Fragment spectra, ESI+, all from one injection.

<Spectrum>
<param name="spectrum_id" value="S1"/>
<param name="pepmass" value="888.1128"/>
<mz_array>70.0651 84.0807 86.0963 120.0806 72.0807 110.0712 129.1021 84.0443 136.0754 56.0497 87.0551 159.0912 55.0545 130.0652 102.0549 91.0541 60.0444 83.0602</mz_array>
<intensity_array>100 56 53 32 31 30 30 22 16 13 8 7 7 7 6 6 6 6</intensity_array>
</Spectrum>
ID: By mass alone: 159.0912 C10H11N2+, 130.0652 C9H8N+, 110.0712 C5H8N3+, 102.0549 C4H8NO2+, 91.0541 C7H7+, 87.0551 C3H7N2O+, 86.0963 C5H12N+, 84.0807 C5H10N+, 84.0443 C4H6NO+, 83.0602 C4H7N2+, 72.0807 C4H10N+, 70.0651 C4H8N+, 60.0444 C2H6NO+, 56.0497 C3H6N+, 55.0545 C4H7+. Often a marker: 110.0712 (histidine immonium), 86.0963 (leucine or isoleucine immonium), 84.0807 (lysine or pipecolate immonium); isomers are possible. Formula: undetermined. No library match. Retention time: 5.9 min.

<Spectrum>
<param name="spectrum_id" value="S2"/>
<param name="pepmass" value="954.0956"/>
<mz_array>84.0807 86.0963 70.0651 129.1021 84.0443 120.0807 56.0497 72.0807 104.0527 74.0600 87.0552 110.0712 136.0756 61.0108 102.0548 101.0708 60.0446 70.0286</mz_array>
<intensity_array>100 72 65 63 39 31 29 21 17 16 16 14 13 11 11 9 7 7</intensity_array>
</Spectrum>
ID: By mass alone: 110.0712 C5H8N3+, 102.0548 C4H8NO2+, 101.0708 C4H9N2O+, 87.0552 C3H7N2O+, 86.0963 C5H12N+, 84.0807 C5H10N+, 84.0443 C4H6NO+, 74.0600 C3H8NO+, 72.0807 C4H10N+, 70.0651 C4H8N+, 70.0286 C3H4NO+, 60.0446 C2H6NO+, 56.0497 C3H6N+. Often a marker: 86.0963 (leucine or isoleucine immonium), 84.0807 (lysine or pipecolate immonium), 84.0443 (glutamate or glutamine fragment); isomers are possible. Formula: undetermined. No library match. Retention time: 5.9 min.

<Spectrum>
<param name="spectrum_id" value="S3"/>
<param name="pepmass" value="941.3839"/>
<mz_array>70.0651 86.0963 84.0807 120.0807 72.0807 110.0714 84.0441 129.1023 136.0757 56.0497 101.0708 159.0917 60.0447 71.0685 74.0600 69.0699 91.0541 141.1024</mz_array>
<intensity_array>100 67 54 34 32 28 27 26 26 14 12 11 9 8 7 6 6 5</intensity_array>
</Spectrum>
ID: By mass alone: 159.0917 C10H11N2+, 141.1024 C7H13N2O+, 101.0708 C4H9N2O+, 91.0541 C7H7+, 86.0963 C5H12N+, 84.0807 C5H10N+, 84.0441 C4H6NO+, 74.0600 C3H8NO+, 72.0807 C4H10N+, 70.0651 C4H8N+, 69.0699 C5H9+, 60.0447 C2H6NO+, 56.0497 C3H6N+. Often a marker: 86.0963 (leucine or isoleucine immonium), 84.0807 (lysine or pipecolate immonium), 84.0441 (glutamate or glutamine fragment); isomers are possible. Formula: undetermined. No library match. Retention time: 6.0 min.

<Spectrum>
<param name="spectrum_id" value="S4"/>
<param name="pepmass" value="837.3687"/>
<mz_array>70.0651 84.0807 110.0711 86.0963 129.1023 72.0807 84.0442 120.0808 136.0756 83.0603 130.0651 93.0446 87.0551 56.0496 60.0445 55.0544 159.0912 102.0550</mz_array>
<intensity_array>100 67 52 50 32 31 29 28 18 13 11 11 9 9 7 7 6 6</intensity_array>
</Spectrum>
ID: By mass alone: 159.0912 C10H11N2+, 130.0651 C9H8N+, 110.0711 C5H8N3+, 102.0550 C4H8NO2+, 93.0446 C5H5N2+, 87.0551 C3H7N2O+, 86.0963 C5H12N+, 84.0807 C5H10N+, 84.0442 C4H6NO+, 83.0603 C4H7N2+, 72.0807 C4H10N+, 70.0651 C4H8N+, 60.0445 C2H6NO+, 56.0496 C3H6N+, 55.0544 C4H7+. Often a marker: 110.0711 (histidine immonium), 86.0963 (leucine or isoleucine immonium), 84.0807 (lysine or pipecolate immonium); isomers are possible. Formula: undetermined. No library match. Retention time: 6.0 min.

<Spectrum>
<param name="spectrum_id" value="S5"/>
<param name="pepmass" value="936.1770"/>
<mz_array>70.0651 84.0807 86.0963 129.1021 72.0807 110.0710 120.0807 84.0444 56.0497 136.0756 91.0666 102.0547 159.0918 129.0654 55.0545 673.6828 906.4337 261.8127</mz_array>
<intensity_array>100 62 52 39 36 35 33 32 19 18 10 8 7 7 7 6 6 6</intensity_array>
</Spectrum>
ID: By mass alone: 159.0918 C10H11N2+, 129.0654 C5H9N2O2+, 110.0710 C5H8N3+, 102.0547 C4H8NO2+, 86.0963 C5H12N+, 84.0807 C5H10N+, 84.0444 C4H6NO+, 72.0807 C4H10N+, 70.0651 C4H8N+, 56.0497 C3H6N+, 55.0545 C4H7+. Often a marker: 110.0710 (histidine immonium), 86.0963 (leucine or isoleucine immonium), 84.0807 (lysine or pipecolate immonium); isomers are possible. Formula: undetermined. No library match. Retention time: 6.0 min.

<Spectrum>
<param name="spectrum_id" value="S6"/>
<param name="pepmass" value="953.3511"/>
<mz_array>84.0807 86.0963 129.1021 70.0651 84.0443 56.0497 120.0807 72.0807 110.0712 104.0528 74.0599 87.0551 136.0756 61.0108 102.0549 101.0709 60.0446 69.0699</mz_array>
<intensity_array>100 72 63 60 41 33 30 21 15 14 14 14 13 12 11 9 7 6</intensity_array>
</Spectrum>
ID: By mass alone: 110.0712 C5H8N3+, 102.0549 C4H8NO2+, 101.0709 C4H9N2O+, 87.0551 C3H7N2O+, 86.0963 C5H12N+, 84.0807 C5H10N+, 84.0443 C4H6NO+, 74.0599 C3H8NO+, 72.0807 C4H10N+, 70.0651 C4H8N+, 69.0699 C5H9+, 60.0446 C2H6NO+, 56.0497 C3H6N+. Often a marker: 110.0712 (histidine immonium), 86.0963 (leucine or isoleucine immonium), 84.0807 (lysine or pipecolate immonium); isomers are possible. Formula: undetermined. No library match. Retention time: 6.0 min.

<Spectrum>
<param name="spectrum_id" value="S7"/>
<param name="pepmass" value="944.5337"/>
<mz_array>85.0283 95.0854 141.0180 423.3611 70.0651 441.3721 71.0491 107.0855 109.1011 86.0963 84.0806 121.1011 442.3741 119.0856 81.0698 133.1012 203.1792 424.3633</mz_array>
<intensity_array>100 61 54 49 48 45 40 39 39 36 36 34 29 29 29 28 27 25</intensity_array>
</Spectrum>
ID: By mass alone: 133.1012 C10H13+, 121.1011 C9H13+, 119.0856 C9H11+, 109.1011 C8H13+, 107.0855 C8H11+, 95.0854 C7H11+, 86.0963 C5H12N+, 85.0283 C4H5O2+, 84.0806 C5H10N+, 81.0698 C6H9+, 71.0491 C4H7O+, 70.0651 C4H8N+. Often a marker: 86.0963 (leucine or isoleucine immonium), 84.0806 (lysine or pipecolate immonium), 70.0651 (proline immonium); isomers are possible. Formula: undetermined. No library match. Retention time: 6.0 min.

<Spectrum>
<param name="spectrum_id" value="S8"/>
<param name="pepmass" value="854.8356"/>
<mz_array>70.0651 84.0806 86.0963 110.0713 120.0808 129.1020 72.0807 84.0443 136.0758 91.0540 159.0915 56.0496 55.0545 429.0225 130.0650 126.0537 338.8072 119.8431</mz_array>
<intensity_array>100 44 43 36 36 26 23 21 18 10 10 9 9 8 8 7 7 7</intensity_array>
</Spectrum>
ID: By mass alone: 159.0915 C10H11N2+, 130.0650 C9H8N+, 110.0713 C5H8N3+, 91.0540 C7H7+, 86.0963 C5H12N+, 84.0806 C5H10N+, 84.0443 C4H6NO+, 72.0807 C4H10N+, 70.0651 C4H8N+, 56.0496 C3H6N+, 55.0545 C4H7+. Often a marker: 110.0713 (histidine immonium), 86.0963 (leucine or isoleucine immonium), 84.0806 (lysine or pipecolate immonium); isomers are possible. Formula: undetermined. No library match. Retention time: 6.1 min.

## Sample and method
Species: Mus musculus
MS platform: Q Exactive
Study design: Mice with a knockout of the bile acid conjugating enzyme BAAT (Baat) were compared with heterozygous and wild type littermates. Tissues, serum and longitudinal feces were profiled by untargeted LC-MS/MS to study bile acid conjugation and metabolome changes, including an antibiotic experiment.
Extract: 70% methanol
Material: liver
Project: BAAT knockout mouse metabolome
Tags: Mouse, bile acid, BAAT
